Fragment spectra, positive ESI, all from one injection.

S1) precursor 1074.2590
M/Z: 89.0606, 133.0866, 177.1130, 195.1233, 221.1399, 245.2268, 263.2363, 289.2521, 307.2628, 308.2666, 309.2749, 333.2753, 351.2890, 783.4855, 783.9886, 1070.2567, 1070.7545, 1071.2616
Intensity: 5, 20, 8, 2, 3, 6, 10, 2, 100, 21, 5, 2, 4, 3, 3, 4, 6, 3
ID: Fragments with one fitting formula: 89.0606 C4H9O2+. Elutes at 557 s.

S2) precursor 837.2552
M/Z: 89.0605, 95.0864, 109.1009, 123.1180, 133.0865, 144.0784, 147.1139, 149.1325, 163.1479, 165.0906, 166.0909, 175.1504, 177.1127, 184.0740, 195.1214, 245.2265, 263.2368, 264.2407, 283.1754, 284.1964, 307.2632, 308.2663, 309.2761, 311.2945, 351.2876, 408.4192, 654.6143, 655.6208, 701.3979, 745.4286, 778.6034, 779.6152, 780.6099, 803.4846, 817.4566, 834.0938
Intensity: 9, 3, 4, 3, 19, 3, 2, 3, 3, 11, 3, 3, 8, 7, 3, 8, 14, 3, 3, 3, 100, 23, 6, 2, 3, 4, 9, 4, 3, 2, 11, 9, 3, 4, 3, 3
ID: Fragments with one fitting formula: 89.0605 C4H9O2+. Elutes at 558 s.

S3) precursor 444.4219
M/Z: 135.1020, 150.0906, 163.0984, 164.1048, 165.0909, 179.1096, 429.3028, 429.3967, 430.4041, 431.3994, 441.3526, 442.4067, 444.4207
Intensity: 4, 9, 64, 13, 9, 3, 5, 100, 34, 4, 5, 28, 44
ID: Tentative formulas, best first: C30H54NO+, score 0.57. If right, neutral C30H53NO, [M+H]+. Under C30H54NO+: fragments: 430.4041 C29H52NO+, 150.0906 C9H12NO+. Elutes at 560 s.

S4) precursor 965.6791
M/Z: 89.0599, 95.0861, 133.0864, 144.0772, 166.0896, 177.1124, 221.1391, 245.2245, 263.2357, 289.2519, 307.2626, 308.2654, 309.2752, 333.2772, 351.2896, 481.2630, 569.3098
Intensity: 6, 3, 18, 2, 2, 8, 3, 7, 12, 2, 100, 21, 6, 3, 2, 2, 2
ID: Fragments with one fitting formula: 89.0599 C4H9O2+. Elutes at 560 s.

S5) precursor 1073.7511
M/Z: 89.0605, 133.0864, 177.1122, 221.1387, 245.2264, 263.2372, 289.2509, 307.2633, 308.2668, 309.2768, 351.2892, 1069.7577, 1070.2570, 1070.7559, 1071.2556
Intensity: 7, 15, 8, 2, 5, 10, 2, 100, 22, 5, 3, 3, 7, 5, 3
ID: Fragments with one fitting formula: 89.0605 C4H9O2+. Elutes at 589 s.

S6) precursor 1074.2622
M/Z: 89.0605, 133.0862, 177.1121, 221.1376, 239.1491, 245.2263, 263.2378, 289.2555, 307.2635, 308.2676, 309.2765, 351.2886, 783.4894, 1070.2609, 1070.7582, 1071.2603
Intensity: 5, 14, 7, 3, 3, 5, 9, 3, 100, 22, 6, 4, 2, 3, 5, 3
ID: Fragments with one fitting formula: 89.0605 C4H9O2+. Elutes at 590 s.

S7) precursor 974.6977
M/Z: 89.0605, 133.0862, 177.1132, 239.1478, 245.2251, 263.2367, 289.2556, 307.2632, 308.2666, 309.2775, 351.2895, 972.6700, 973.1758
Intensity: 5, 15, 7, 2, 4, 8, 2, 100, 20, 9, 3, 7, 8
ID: Fragments with one fitting formula: 89.0605 C4H9O2+. Elutes at 600 s.

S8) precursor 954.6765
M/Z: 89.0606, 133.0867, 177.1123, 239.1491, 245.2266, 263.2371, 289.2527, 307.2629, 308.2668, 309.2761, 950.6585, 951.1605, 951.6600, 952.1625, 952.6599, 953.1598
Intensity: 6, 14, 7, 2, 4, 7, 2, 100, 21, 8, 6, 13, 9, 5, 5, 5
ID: Fragments with one fitting formula: 89.0606 C4H9O2+. Elutes at 616 s.

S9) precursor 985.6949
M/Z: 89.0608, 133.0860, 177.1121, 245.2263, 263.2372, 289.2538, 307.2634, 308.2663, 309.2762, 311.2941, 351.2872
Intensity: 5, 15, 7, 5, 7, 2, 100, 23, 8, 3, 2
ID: Ion formula probably C58H97O12+. Elutes at 620 s.

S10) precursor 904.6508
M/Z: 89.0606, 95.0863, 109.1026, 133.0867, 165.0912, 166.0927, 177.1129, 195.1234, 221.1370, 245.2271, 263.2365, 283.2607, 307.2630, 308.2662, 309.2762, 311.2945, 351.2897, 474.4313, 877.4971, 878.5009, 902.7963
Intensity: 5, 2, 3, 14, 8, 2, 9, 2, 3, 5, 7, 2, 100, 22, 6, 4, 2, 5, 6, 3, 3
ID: Fragments with one fitting formula: 89.0606 C4H9O2+. Elutes at 628 s.

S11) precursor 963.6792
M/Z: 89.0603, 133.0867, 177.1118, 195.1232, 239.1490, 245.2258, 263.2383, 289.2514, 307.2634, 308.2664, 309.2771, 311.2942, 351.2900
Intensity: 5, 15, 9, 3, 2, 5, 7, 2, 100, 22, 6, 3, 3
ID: Fragments with one fitting formula: 89.0603 C4H9O2+. Elutes at 631 s.

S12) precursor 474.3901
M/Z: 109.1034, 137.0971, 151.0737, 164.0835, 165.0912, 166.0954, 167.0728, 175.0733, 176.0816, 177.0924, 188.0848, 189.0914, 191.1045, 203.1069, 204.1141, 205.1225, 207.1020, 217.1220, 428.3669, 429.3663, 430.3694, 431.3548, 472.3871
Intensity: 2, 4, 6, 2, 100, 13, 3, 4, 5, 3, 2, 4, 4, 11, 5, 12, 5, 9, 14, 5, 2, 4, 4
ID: Tentative formulas, best first: C25H52N3O5+, score 0.16. Elutes at 640 s.

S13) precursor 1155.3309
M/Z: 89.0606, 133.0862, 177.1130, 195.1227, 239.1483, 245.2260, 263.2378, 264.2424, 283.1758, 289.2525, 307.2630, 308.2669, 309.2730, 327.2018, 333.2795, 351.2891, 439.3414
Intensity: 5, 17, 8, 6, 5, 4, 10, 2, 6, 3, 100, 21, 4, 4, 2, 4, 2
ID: Fragments with one fitting formula: 89.0606 C4H9O2+. Elutes at 646 s.

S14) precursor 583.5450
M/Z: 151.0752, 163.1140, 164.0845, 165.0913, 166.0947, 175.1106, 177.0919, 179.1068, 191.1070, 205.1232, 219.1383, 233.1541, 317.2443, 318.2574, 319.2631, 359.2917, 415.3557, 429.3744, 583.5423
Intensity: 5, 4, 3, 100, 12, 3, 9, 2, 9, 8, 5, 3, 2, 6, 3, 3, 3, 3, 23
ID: Tentative formulas, best first: C40H71O2+, score 0.82. If right, neutral C40H70O2, [M+H]+. Under C40H71O2+: fragments: 219.1383 C14H19O2+, 205.1232 C13H17O2+, 191.1070 C12H15O2+, 177.0919 C11H13O2+, 165.0913 C10H13O2+, 151.0752 C9H11O2+. Elutes at 650 s.

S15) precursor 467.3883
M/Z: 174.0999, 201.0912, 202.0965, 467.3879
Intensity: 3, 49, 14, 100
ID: Ion formula probably C32H51O2+. Elutes at 663 s.
Fragment ions: 467.3879 = C32H51O2+ (precursor) | 201.0912 = C13H13O2+
Ranked candidates for C32H50O2 [M+H]+: CC(=CCc1ccc2c(O)c(C)c(C)c(O)c2c1)CCCC(C)CCCC(C)CCCC(C)C: 0.14 | none of these: 0.86

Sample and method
Instrument: maXis
Sample: method: C18 RP-UHPLC, positive mode, maXis Impact; run type: blank
Title: GFOP - Food - Plate8 normalLQ
